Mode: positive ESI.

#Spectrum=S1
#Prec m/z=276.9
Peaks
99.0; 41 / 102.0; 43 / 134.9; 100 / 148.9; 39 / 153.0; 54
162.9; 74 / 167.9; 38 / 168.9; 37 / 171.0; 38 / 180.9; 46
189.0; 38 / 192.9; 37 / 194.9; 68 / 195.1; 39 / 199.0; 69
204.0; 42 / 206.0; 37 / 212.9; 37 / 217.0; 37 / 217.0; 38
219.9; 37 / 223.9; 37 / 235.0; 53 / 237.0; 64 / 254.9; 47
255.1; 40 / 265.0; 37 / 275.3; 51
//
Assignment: Reads as inorganic or metal-containing ion. Estimated probability 0.65. Observed at 5.1 min.

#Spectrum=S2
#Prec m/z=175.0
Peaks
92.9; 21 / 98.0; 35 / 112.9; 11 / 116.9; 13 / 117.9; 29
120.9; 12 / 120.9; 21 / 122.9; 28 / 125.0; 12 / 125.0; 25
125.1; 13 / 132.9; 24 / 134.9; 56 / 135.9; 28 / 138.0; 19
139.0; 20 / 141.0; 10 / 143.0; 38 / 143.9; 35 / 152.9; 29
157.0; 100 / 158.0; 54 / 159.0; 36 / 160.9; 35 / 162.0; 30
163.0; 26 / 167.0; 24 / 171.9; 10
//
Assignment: Reads as inorganic or metal-containing ion. Estimated probability 0.65. Observed at 5.2 min.

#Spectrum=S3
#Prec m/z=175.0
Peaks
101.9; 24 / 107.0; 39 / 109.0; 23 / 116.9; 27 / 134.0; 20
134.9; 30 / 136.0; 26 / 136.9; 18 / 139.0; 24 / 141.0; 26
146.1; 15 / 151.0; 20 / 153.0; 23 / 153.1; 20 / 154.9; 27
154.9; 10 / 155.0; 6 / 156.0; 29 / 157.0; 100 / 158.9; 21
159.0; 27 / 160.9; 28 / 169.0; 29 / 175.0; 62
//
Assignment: Reads as inorganic or metal-containing ion. Estimated probability 0.65. Observed at 5.2 min.

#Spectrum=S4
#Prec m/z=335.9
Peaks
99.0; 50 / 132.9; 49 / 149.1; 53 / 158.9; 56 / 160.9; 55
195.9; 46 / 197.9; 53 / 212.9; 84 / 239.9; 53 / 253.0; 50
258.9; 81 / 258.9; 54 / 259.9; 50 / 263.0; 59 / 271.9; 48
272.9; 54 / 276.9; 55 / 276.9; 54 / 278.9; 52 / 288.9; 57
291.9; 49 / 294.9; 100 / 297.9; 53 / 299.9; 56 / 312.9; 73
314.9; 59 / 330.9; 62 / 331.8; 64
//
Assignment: Reads as inorganic or metal-containing ion. Estimated probability 0.65. Observed at 5.4 min.

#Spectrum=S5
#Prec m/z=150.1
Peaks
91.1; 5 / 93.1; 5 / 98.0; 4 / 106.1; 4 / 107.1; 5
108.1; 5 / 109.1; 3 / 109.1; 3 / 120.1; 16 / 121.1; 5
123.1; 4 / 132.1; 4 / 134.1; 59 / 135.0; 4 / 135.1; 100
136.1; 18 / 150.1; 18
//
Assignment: The ion is C10H16N+. Class: Pyridines and derivatives. This scan alone may not settle the call. Estimated probability 0.97. Observed at 5.4 min.

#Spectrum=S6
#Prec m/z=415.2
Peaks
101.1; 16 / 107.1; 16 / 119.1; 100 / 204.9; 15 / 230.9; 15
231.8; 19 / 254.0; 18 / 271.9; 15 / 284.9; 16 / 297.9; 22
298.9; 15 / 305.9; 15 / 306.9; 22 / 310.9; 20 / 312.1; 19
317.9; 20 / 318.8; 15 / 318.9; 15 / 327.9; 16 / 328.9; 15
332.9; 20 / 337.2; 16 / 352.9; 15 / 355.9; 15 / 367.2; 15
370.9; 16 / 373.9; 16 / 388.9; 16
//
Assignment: Best ion formula, uncertain: C24H31O6+. This scan alone may not settle the call. Observed at 5.4 min.

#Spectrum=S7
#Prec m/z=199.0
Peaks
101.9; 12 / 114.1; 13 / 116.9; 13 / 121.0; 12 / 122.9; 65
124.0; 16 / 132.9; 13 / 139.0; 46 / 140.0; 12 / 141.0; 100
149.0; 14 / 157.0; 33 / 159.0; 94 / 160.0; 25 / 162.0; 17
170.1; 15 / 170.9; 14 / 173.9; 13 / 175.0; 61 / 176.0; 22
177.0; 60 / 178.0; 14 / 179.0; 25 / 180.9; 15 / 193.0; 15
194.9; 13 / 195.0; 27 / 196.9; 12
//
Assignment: Reads as inorganic or metal-containing ion. Estimated probability 0.80. Observed at 5.5 min.

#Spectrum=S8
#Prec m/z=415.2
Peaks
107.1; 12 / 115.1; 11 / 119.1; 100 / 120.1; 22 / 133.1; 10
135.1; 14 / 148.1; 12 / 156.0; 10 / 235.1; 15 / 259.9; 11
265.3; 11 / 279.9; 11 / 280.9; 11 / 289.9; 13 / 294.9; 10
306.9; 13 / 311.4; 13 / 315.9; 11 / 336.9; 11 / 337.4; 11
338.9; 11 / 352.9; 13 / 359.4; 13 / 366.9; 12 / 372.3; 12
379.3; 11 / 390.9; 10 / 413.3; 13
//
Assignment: Best ion formula, uncertain: C24H31O6+. This scan alone may not settle the call. Observed at 5.5 min.

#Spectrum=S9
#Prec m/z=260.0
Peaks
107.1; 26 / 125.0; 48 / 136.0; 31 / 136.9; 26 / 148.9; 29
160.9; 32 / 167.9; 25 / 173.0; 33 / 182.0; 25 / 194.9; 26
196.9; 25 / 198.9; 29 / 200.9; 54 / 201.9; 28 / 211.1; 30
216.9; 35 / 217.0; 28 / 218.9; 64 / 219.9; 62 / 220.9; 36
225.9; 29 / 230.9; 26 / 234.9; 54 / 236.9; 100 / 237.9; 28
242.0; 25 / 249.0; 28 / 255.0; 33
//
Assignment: Reads as inorganic or metal-containing ion. Estimated probability 0.65. Observed at 5.5 min.

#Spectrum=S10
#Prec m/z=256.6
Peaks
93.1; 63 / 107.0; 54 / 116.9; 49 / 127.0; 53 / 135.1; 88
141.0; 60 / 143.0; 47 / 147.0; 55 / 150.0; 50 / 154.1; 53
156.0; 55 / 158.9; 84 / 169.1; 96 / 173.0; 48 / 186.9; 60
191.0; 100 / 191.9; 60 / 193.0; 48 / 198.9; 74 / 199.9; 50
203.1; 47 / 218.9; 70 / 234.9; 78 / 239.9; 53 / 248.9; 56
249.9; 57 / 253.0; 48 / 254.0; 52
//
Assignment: Reads as inorganic or metal-containing ion. Estimated probability 0.65. Observed at 5.6 min.

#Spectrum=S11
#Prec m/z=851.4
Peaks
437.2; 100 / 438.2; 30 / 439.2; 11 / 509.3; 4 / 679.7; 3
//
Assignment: Best ion formula, uncertain: C48H60NaO12+. Estimated probability 0.79. Observed at 5.7 min.

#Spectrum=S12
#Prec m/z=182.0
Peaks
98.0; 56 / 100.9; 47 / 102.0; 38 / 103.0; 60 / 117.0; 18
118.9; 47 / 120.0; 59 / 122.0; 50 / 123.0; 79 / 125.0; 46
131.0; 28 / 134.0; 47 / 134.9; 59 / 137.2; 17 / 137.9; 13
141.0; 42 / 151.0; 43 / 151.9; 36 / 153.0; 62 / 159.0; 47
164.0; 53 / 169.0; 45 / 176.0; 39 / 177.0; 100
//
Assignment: Reads as inorganic or metal-containing ion. Estimated probability 0.65. Observed at 5.7 min.

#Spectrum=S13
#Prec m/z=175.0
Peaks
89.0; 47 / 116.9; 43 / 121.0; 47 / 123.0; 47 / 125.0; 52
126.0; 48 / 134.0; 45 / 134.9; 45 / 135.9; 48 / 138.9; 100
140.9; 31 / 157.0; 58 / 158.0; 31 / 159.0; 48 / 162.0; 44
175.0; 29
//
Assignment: Reads as inorganic or metal-containing ion. Estimated probability 0.65. Observed at 5.7 min.

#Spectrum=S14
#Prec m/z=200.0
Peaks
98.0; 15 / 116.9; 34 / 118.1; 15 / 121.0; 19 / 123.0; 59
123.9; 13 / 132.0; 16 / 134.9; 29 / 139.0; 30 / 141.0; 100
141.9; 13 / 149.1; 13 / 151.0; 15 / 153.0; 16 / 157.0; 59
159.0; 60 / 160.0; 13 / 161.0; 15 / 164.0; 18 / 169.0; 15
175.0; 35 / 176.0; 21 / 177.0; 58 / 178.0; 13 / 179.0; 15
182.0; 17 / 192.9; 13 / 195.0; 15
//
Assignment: Reads as inorganic or metal-containing ion. Estimated probability 0.80. Observed at 5.7 min.

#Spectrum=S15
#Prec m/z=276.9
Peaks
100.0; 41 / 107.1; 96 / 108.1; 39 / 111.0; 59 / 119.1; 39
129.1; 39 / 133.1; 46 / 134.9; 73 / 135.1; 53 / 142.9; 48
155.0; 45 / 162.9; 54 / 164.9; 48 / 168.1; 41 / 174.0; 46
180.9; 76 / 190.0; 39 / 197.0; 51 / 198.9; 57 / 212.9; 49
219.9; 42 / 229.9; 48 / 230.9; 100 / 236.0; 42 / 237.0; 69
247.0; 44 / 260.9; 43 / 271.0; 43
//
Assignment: Reads as inorganic or metal-containing ion. Estimated probability 0.65. Observed at 5.8 min.

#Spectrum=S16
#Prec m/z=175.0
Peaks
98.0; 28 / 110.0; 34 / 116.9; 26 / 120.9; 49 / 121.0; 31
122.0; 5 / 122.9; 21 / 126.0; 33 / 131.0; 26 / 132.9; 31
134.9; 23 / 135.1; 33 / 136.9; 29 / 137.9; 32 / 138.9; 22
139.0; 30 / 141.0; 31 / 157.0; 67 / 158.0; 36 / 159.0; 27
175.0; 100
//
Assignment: Reads as inorganic or metal-containing ion. Estimated probability 0.65. Observed at 5.8 min.

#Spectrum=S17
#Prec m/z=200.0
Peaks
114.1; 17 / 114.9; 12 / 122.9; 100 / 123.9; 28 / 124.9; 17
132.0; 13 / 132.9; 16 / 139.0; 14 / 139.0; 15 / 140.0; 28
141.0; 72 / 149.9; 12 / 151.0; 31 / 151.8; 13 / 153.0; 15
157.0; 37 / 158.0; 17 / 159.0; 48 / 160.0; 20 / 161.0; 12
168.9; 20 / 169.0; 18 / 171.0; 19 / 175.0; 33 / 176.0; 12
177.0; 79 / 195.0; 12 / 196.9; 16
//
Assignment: Reads as inorganic or metal-containing ion. Estimated probability 0.80. Observed at 5.8 min.

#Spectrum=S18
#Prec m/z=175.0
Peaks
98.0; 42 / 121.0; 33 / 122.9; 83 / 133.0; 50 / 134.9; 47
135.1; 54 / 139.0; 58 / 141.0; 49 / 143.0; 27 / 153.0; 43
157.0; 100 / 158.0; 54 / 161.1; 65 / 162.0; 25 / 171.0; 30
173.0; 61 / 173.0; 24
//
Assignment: Reads as inorganic or metal-containing ion. Estimated probability 0.65. Observed at 5.9 min.

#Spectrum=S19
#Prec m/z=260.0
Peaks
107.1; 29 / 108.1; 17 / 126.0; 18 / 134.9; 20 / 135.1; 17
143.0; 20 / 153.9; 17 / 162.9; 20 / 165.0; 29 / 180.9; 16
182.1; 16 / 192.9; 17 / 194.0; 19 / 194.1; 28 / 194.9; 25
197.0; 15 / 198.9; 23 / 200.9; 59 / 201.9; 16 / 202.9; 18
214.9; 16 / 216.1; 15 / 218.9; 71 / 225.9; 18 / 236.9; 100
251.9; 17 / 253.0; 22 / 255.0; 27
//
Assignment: Reads as inorganic or metal-containing ion. Estimated probability 0.65. Observed at 5.9 min.

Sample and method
Species: Homo sapiens
MS platform: maXis
Preparation in this study: Sputum extracted sequentially with ethyl acetate then methanol, dried, redissolved in methanol. Bruker maXis qTOF, water/acetonitrile gradient with 0.1% formic acid, positive mode data-dependent MS/MS.
Run details: method: maXis qTOF, positive mode; clinical group: cystic fibrosis; extract: ethyl acetate then methanol; material: sputum
Project: 4y longitudinal
Repository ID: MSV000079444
